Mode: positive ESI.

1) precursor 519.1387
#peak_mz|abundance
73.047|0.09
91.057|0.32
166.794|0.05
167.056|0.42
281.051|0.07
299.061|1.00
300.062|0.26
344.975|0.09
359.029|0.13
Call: Likely siloxane background ion. (p = 0.95). Eluted at 0.9 min.

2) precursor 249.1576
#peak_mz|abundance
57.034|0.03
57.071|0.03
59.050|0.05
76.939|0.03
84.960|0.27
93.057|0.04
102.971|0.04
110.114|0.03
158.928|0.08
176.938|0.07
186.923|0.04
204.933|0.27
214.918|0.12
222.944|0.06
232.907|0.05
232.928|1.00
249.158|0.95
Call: The ion is C12H22N2NaO2+. Another ion of the same compound would help confirm this. Much of the strong signal is not assigned to this ion. Eluted at 0.9 min.

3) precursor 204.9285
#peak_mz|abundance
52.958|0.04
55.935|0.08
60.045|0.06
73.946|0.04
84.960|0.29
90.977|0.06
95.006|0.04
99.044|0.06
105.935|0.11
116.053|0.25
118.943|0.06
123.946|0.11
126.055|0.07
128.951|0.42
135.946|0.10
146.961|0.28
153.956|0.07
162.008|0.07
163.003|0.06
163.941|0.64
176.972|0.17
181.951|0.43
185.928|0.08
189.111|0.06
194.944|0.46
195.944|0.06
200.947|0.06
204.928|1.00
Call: Likely inorganic or metal-containing ion. (p = 0.80). Eluted at 0.9 min.

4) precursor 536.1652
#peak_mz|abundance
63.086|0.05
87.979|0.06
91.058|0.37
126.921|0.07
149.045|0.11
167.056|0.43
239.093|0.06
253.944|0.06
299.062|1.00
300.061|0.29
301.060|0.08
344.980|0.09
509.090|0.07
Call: Likely siloxane background ion. (p = 0.95). Eluted at 0.9 min.

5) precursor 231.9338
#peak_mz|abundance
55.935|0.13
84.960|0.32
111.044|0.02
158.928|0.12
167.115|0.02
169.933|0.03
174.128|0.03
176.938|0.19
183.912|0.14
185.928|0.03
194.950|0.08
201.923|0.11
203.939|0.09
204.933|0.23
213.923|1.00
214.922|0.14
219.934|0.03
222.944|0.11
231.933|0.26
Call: Likely inorganic or metal-containing ion. (p = 0.80). Eluted at 0.9 min.

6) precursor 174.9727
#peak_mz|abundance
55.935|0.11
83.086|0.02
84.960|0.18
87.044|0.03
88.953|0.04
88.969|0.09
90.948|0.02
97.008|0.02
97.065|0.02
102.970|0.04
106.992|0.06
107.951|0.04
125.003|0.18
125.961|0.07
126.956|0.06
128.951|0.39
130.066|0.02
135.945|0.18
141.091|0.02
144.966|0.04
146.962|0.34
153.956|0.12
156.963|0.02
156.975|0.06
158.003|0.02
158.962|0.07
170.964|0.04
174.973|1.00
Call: Likely inorganic or metal-containing ion. (p = 0.80). Eluted at 0.9 min.

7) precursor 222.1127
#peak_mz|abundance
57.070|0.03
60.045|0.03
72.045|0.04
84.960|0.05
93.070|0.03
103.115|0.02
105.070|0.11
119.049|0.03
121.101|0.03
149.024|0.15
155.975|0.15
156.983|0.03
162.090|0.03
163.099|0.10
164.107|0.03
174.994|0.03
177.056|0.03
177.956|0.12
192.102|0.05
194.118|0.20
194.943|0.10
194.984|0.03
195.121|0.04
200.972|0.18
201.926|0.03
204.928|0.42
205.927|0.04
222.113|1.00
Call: Ion formula probably C12H16NO3+. The call may need more than this one scan. Eluted at 0.9 min.

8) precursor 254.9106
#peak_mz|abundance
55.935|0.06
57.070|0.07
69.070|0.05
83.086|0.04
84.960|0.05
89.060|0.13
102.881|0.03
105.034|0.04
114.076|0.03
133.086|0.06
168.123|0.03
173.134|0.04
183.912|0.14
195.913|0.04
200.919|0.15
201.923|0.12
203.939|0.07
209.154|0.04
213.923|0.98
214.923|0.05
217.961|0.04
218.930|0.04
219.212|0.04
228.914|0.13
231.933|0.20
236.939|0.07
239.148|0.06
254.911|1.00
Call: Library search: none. No confident formula. Eluted at 0.9 min.

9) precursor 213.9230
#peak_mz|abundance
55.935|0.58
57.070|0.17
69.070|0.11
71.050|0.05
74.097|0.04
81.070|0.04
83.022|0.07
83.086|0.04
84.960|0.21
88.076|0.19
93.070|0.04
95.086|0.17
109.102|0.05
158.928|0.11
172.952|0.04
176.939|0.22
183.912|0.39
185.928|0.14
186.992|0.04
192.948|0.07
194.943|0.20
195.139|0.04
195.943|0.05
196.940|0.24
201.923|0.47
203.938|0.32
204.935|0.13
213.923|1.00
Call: Likely inorganic or metal-containing ion. (p = 0.80). Eluted at 1.0 min.

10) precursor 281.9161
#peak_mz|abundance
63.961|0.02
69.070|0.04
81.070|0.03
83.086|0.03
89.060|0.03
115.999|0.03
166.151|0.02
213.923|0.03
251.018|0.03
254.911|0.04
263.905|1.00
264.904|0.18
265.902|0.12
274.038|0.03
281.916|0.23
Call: Likely inorganic or metal-containing ion. (p = 0.80). Eluted at 1.0 min.

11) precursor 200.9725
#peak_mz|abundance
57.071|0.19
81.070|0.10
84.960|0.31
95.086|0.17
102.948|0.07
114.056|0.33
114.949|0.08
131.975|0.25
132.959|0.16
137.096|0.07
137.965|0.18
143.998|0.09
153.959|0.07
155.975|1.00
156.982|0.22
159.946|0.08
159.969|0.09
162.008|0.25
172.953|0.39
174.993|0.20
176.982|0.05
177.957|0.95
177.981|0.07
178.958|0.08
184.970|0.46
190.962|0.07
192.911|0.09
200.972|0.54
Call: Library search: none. No confident formula. Mass differences fit CO2 to 156.982. Eluted at 1.0 min.

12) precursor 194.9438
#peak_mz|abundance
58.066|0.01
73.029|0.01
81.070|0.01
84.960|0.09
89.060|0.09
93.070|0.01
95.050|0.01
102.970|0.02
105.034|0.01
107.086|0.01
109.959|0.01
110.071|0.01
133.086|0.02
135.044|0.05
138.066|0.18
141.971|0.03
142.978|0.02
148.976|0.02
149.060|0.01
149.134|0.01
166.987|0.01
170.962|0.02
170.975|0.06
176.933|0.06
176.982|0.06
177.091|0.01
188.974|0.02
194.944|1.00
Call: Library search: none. No confident formula. Mass differences fit H2O to 176.933. Eluted at 1.1 min.

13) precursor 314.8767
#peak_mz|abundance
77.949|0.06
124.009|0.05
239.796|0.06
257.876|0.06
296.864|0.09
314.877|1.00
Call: Likely inorganic or metal-containing ion. (p = 0.65). Eluted at 1.1 min.

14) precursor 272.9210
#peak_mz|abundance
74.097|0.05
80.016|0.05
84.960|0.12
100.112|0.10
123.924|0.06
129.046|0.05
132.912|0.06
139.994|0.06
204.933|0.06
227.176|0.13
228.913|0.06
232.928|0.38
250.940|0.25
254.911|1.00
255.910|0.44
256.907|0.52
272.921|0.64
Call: Likely inorganic or metal-containing ion. (p = 0.80). Eluted at 1.1 min.

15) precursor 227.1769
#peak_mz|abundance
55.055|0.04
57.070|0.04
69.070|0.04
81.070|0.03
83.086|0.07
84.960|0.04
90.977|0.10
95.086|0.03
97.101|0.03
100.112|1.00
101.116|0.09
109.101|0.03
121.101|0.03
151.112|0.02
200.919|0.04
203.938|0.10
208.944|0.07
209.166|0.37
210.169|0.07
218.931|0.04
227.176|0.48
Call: C12H23N2O2+; most likely C12H22N2O2 as [M+H]+. No structure assigned. (p = 0.80). Eluted at 1.1 min.
Annotated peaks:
227.176: C12H23N2O2+ (precursor)
209.166: C12H21N2O+
100.112: C6H14N+
83.086: C6H11+
55.055: C4H7+
Possible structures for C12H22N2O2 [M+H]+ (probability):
1,8-diazacyclotetradecane-2,7-dione, O=C1CCCCC(=O)NCCCCCCN1: 0.36
not listed: 0.64

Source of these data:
MS platform: Q Exactive
Preparation in this study: C18 reversed-phase UHPLC, Thermo Q Exactive, positive mode LC-MS/MS.
Study design: Metabolic profiling of a molecule named 94NPD1 related to kulomo, from the sea hare-like mollusc Philinopsis speciosa. The run set holds one sample together with blanks and a standard mix.
Sample metadata: run type: standard; method: C18 RP UHPLC, positive LC-MS/MS, Q Exactive; material: standard mix
Title: Kulomo-related molecule 94NPD1
Keywords: kulomo, metabolite
